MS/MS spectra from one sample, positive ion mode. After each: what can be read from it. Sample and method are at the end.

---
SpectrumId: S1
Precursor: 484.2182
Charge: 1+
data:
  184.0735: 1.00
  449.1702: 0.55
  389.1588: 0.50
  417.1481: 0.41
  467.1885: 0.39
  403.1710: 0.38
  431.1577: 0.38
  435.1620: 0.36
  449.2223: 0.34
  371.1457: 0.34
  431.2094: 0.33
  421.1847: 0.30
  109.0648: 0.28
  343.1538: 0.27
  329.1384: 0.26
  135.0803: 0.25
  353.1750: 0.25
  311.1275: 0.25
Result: Low-mass fragments fit 135.0803 C9H11O+, 109.0648 C7H9O+. No formula scored well. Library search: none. Observed at 6.7 min.

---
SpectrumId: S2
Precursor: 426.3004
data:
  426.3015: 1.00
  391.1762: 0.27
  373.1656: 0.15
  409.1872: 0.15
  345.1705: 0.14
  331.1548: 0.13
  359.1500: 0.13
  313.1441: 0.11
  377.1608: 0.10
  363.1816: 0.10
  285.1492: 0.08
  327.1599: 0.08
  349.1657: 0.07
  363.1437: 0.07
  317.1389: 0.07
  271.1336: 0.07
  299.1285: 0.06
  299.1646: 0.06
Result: No formula scored well. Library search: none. Observed at 6.5 min.

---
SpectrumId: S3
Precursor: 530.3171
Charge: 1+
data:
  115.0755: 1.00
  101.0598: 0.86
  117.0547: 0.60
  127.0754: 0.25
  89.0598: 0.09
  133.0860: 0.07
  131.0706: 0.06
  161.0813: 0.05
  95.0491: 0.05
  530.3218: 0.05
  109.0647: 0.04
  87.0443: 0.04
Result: Ion C23H48NO12+, likely [M+NH4]+ of C23H44O12; structure open. This scan alone may not settle the call. Observed at 6.6 min.
Structure candidates for C23H44O12 [M+NH4]+, most likely first: C=COCCOCCOCCOCCOCCOCCOCCOCCOCCOCC(=O)OC (16%); none of these (84%)

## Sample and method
Source given for the study: Ocean Environmental Samples
Instrument: Q Exactive
Method: Q Exactive
Dataset: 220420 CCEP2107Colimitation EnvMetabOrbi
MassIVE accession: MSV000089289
